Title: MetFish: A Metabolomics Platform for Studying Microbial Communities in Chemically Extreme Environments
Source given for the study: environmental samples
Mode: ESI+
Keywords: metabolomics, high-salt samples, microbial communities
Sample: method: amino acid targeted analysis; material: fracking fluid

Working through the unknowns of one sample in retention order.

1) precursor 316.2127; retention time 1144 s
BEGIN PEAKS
57.071 = 12 <C4H9+>
69.071 = 14 <C5H9+>
72.045 = 12
81.071 = 31 <C6H9+>
83.086 = 11 <C6H11+>
88.022 = 31
93.071 = 11 <C7H9+>
95.086 = 25 <C7H11+>
97.065 = 42 <C6H9O+>
99.045 = 15 <C5H7O2+>
99.081 = 16 <C6H11O+>
101.060 = 19 <C5H9O2+>
107.086 = 16 <C8H11+>
109.065 = 28 <C7H9O+>
109.102 = 22 <C8H13+>
111.045 = 89 <C6H7O2+>
111.081 = 18 <C7H11O+>
113.060 = 16 <C6H9O2+>
115.076 = 12 <C6H11O2+>
119.086 = 9 <C9H11+>
121.102 = 25 <C9H13+>
123.081 = 31 <C8H11O+>
123.117 = 17 <C9H15+>
125.060 = 9 <C7H9O2+>
125.096 = 11 <C8H13O+>
127.076 = 10 <C7H11O2+>
135.117 = 16 <C10H15+>
137.096 = 12 <C9H13O+>
146.097 = 12
158.061 = 9 <C10H8NO+>
158.154 = 47 <C9H20NO+>
170.097 = 35
174.092 = 100
186.092 = 13
202.087 = 23
234.059 = 46
END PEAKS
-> Composition C16H30NO5+; not identified further. Confidence 0.97.

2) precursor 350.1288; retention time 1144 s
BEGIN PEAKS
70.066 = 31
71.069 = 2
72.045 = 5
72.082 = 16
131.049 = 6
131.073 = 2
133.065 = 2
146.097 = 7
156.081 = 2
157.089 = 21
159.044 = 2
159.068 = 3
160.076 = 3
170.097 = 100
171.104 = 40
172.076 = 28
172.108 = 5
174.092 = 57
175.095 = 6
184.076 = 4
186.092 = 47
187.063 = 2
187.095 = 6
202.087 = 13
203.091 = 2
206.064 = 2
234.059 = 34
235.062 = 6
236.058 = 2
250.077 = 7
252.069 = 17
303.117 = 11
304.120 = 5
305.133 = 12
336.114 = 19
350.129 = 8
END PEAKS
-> Small ions: 146.097 C10H12N+, 72.082 C4H10N+, 70.066 C4H8N+.

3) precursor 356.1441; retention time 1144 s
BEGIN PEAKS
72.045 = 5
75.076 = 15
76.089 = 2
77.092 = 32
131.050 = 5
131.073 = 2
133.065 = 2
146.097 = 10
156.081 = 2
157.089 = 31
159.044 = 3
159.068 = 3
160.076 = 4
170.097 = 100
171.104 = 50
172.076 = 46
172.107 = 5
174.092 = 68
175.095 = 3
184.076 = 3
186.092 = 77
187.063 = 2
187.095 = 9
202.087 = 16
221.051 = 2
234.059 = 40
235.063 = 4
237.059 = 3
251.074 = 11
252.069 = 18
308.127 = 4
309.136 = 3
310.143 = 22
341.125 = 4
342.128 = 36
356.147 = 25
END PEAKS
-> Reads as calcium adduct ion (CaC15H28N2O3S+). Confidence 0.51.

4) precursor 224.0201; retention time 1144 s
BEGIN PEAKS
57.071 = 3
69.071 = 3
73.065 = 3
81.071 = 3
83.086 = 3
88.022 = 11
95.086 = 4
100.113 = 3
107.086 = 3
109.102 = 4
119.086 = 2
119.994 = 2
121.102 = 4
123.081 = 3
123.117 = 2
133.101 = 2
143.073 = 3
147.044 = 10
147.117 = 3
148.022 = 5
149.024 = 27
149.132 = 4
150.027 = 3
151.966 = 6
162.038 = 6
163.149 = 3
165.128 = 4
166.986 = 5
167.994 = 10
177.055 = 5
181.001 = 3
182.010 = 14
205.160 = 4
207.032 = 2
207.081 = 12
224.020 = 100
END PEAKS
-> Best ion formula, uncertain: C10H10NOS2+.

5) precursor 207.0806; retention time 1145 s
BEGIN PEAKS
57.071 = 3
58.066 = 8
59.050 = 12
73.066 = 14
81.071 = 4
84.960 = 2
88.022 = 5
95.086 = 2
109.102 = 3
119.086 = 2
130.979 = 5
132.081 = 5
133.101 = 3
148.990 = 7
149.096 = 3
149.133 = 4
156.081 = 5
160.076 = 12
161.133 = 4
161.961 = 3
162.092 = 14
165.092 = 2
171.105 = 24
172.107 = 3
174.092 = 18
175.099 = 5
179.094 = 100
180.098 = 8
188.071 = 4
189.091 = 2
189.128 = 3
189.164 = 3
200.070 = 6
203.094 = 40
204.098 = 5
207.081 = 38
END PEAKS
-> Small ions: 73.066 C4H9O+, 59.050 C3H7O+, 58.066 C3H8N+.

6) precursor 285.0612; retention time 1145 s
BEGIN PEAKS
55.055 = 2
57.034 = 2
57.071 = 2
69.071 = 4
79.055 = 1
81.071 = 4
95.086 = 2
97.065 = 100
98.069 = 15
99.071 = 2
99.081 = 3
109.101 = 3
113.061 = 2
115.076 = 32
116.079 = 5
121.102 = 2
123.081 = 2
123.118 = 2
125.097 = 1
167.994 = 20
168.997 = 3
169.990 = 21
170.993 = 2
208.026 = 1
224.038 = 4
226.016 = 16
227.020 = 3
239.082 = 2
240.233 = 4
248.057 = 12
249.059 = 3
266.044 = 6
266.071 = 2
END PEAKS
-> Small ions: 115.076 C6H11O2+, 97.065 C6H9O+. Ranked ion formulas (unconfirmed): C12H13O8+ (48% of fragment height). The first would be C12H12O8 as [M+H]+.

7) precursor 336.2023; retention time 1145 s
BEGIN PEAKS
68.050 = 6 <C4H6N+>
84.082 = 26 <C5H10N+>
85.084 = 5
95.086 = 2
97.065 = 2
123.080 = 4
146.096 = 5 <C10H12N+>
157.089 = 71 <C11H11N+•>
158.092 = 6
159.067 = 2
160.076 = 4
170.097 = 60
171.104 = 47
172.076 = 100 <C11H10NO+>
172.107 = 5
173.080 = 9
174.092 = 35
175.095 = 11
184.076 = 2
185.132 = 3
186.092 = 48
187.095 = 6
187.112 = 5
202.087 = 9
220.991 = 7
221.050 = 5
234.059 = 18
235.062 = 7
236.059 = 4
277.101 = 11
293.127 = 4
294.066 = 4
309.090 = 7
318.136 = 12
321.121 = 3
322.098 = 29
END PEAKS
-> Best ion formula, uncertain: C15H30NO7+. Another ion of the same compound would help confirm this. Confidence 0.68.

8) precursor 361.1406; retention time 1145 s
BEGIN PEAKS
57.071 = 41 <C4H9+>
59.050 = 10 <C3H7O+>
59.991 = 19 <CH2NS+>
69.071 = 8 <C5H9+>
88.022 = 9 <C3H6NS+>
93.071 = 7 <C7H9+>
95.086 = 11 <C7H11+>
97.029 = 21
97.065 = 35 <C6H9O+>
99.045 = 26
99.081 = 10 <C6H11O+>
101.060 = 36
109.102 = 11 <C8H13+>
111.081 = 9 <C7H11O+>
113.060 = 18
115.076 = 11
116.053 = 100 <C5H10NS+>
119.994 = 19 <C3H6NS2+>
121.102 = 10 <C9H13+>
123.081 = 15 <C8H11O+>
125.096 = 8 <C8H13O+>
137.097 = 7 <C9H13O+>
141.091 = 8
153.091 = 27
169.086 = 20
170.097 = 28
171.104 = 29
172.116 = 88 <C9H18NS+>
173.119 = 7
174.092 = 52
186.092 = 33 <C12H12NO+>
202.087 = 13
227.128 = 18
234.059 = 23
298.132 = 37
361.142 = 18 <C19H25N2OS2+ (precursor)>
END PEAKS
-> Best ion formula, uncertain: C19H25N2OS2+. Confidence 0.57.
Candidates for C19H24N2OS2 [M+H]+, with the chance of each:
- 0.30 CCN(CC)C(=S)SCC(=O)n1c2c(c3ccccc31)CCCC2
- 0.15 CCN(CC)C(=S)SCC(=O)c1cc(C)n(-c2ccccc2)c1C
- 0.55 other

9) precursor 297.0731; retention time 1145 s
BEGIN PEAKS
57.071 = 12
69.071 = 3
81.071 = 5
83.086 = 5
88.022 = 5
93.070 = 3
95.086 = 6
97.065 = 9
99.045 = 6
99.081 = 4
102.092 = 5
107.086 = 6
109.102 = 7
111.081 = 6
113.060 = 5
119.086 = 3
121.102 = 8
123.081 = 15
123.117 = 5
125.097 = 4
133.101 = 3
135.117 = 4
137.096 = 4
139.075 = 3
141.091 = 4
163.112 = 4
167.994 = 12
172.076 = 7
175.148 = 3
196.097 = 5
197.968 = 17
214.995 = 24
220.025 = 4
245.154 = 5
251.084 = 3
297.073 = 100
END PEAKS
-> Ranked ion formulas (unconfirmed): C13H17N2O2S2+ (92% of fragment height). The first would be C13H16N2O2S2 as [M+H]+. Under C13H17N2O2S2+: peaks explained: 220.025 C11H10NS2+, 214.995 C7H7N2O2S2+, 197.968 C7H4NO2S2+, 172.076 C11H10NO+, 167.994 C7H6NS2+, 163.112 C11H15O+, 141.091 C8H13O2+, 137.096 C9H13O+, 135.117 C10H15+, 133.101 C10H13+, 125.097 C8H13O+, 123.117 C9H15+, 123.081 C8H11O+, 121.102 C9H13+, 119.086 C9H11+, 113.060 C6H9O2+, 111.081 C7H11O+, 109.102 C8H13+, 107.086 C8H11+, 102.092 C5H12NO+, 99.081 C6H11O+, 99.045 C5H7O2+, 97.065 C6H9O+, 95.086 C7H11+, 93.070 C7H9+, 88.022 C3H6NS+, 83.086 C6H11+, 81.071 C6H9+, 69.071 C5H9+, 57.071 C4H9+.

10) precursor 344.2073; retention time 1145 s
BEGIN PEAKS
57.071 = 13 <C4H9+>
90.095 = 9
95.086 = 18 <C7H11+>
97.065 = 23 <C6H9O+>
99.045 = 13 <C5H7O2+>
99.081 = 10 <C6H11O+>
101.060 = 29 <C5H9O2+>
107.086 = 9 <C8H11+>
109.065 = 10 <C7H9O+>
109.102 = 14 <C8H13+>
111.081 = 13 <C7H11O+>
113.060 = 13 <C6H9O2+>
121.102 = 13 <C9H13+>
123.081 = 30 <C8H11O+>
130.065 = 19
137.097 = 21 <C9H13O+>
141.091 = 9 <C8H13O2+>
146.097 = 12
169.087 = 17 <C9H13O3+>
170.097 = 32
171.104 = 13
172.076 = 17 <C11H10NO+>
172.117 = 10
173.080 = 10
174.092 = 100
175.096 = 13
186.092 = 20 <C12H12NO+>
202.087 = 21
203.094 = 10
220.991 = 19
223.006 = 14
234.059 = 34
235.066 = 19
240.233 = 17
250.077 = 14
291.196 = 14
END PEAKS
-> Best ion formula, uncertain: C17H30NO6+. Confidence 0.72.

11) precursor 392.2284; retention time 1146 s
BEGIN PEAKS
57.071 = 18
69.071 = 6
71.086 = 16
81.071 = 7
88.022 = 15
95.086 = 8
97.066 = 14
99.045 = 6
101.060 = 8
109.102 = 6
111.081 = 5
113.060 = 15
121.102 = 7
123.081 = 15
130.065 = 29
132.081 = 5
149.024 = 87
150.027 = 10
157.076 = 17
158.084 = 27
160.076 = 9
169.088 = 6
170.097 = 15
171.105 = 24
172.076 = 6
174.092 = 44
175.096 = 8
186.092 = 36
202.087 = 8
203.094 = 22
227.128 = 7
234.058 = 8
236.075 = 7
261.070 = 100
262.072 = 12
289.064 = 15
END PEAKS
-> Small ions: 157.076 C10H9N2+, 132.081 C9H10N+, 130.065 C9H8N+, 123.081 C8H11O+, 121.102 C9H13+, 113.060 C6H9O2+, 111.081 C7H11O+, 109.102 C8H13+, 101.060 C5H9O2+, 99.045 C5H7O2+, 97.066 C6H9O+, 95.086 C7H11+, 81.071 C6H9+, 71.086 C5H11+, 69.071 C5H9+, 57.071 C4H9+.

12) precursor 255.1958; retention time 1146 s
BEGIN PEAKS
57.071 = 30 <C4H9+>
69.071 = 45 <C5H9+>
81.071 = 20 <C6H9+>
83.086 = 25 <C6H11+>
88.022 = 44
95.086 = 80 <C7H11+>
97.065 = 71 <C6H9O+>
99.045 = 51 <C5H7O2+>
99.081 = 25 <C6H11O+>
107.086 = 38 <C8H11+>
109.102 = 57 <C8H13+>
111.045 = 36 <C6H7O2+>
111.081 = 21 <C7H11O+>
111.117 = 23 <C8H15+>
113.060 = 23 <C6H9O2+>
119.086 = 20 <C9H11+>
121.102 = 80 <C9H13+>
123.081 = 82 <C8H11O+>
123.117 = 28 <C9H15+>
125.096 = 22 <C8H13O+>
135.117 = 28 <C10H15+>
137.096 = 100 <C9H13O+>
150.037 = 24
153.091 = 21 <C9H13O2+>
159.117 = 50 <C12H15+ loss of C3H12O3>
161.133 = 23 <C12H17+ loss of C3H10O3>
169.973 = 38
177.128 = 28 <C12H17O+ loss of C3H10O2>
178.033 = 65
179.107 = 21
213.923 = 30
215.979 = 91
219.175 = 20 <C15H23O+ loss of 2 H2O>
237.148 = 19
237.185 = 23
255.195 = 28 <C15H27O3+ (precursor)>
END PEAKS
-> C15H27O3+; most likely C15H26O3 as [M+H]+. No structure assigned. Confidence 0.88.

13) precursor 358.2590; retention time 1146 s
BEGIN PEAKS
72.045 = 3
77.092 = 21
90.095 = 3
92.111 = 4
93.071 = 13 <C7H9+>
97.029 = 60 <C5H5O2+>
97.065 = 4
107.086 = 4
111.081 = 5 <C7H11O+>
125.096 = 5 <C8H13O+>
135.081 = 10 <C9H11O+>
153.091 = 100 <C9H13O2+>
154.095 = 7
156.081 = 7 <C11H10N+>
157.089 = 7
158.092 = 15
160.076 = 5 <C10H10NO+>
170.097 = 24
171.100 = 41
172.076 = 14 <C11H10NO+>
172.105 = 6
173.080 = 21
174.092 = 16
175.095 = 24
186.092 = 19 <C12H12NO+>
187.095 = 7
191.107 = 3
203.091 = 6
204.088 = 4
235.062 = 14
236.055 = 3
253.072 = 10
311.146 = 11
323.019 = 4
343.129 = 16
344.127 = 6
END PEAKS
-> Best ion formula, uncertain: C19H36NO5+. Confidence 0.81.

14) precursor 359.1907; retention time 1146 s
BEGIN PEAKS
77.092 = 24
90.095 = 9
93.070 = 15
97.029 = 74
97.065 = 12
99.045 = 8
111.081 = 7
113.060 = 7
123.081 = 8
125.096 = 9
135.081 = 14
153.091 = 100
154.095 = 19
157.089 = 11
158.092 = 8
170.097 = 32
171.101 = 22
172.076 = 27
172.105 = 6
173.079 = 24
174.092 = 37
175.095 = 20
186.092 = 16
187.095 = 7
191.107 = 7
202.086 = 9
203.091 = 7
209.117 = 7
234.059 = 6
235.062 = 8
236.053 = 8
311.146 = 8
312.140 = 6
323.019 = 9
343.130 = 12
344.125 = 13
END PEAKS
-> Small ions: 113.060 C6H9O2+, 111.081 C7H11O+, 99.045 C5H7O2+, 97.065 C6H9O+, 97.029 C5H5O2+, 93.070 C7H9+.

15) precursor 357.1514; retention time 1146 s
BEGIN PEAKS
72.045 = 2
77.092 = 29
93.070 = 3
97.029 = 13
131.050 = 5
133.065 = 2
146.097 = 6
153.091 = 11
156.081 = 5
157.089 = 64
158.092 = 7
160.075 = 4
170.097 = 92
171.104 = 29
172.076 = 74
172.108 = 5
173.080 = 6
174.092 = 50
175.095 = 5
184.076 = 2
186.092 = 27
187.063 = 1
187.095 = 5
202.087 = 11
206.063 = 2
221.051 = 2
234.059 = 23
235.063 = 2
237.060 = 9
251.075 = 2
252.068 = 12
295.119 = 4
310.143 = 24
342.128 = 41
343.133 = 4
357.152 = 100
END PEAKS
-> Small ions: 156.081 C11H10N+, 146.097 C10H12N+, 97.029 C5H5O2+.

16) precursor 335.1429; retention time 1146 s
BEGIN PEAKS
72.045 = 3 <C3H6NO+>
84.081 = 36 <C5H10N+>
85.085 = 1
88.022 = 4 <C3H6NS+>
97.066 = 1
121.029 = 1
123.081 = 1
131.050 = 1
131.073 = 1
146.097 = 4 <C10H12N+>
156.082 = 1
157.089 = 26 <C11H11N+•>
158.093 = 1
160.075 = 2
170.097 = 61
171.104 = 19
172.076 = 33 <C11H10NO+>
172.108 = 3
173.080 = 3
174.092 = 33
175.095 = 3
184.076 = 3 <C12H10NO+>
186.092 = 25 <C12H12NO+>
187.095 = 4
202.087 = 9 <C12H12NO2+>
220.990 = 1
221.051 = 3
234.059 = 15 <C12H12NO2S+>
235.062 = 1
241.050 = 1
245.817 = 1
292.124 = 10
317.133 = 11 <C17H21N2O2S+ loss of H2O>
318.138 = 1
320.120 = 8 <C16H20N2O3S+•>
335.143 = 100 <C17H23N2O3S+ (precursor)>
END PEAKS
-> [M+H]+ of C17H22N2O3S; a weak lead is 1-[5-(dimethylamino)naphthalen-1-yl]sulfonylpiperidin-3-ol, CN(C)c1cccc2c(S(=O)(=O)N3CCCC(O)C3)cccc12 or something close to it. Confidence 0.52.
Candidates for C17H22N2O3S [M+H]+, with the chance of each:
- 0.41 1-[5-(dimethylamino)naphthalen-1-yl]sulfonylpiperidin-3-ol, CN(C)c1cccc2c(S(=O)(=O)N3CCCC(O)C3)cccc12
- 0.17 1-[5-(dimethylamino)naphthalen-1-yl]sulfonylpiperidin-4-ol, CN(C)c1cccc2c(S(=O)(=O)N3CCC(O)CC3)cccc12
- 0.04 CN(C)c1cccc2c(S(=O)(=O)N3CCCC3CO)cccc12
- 0.38 other
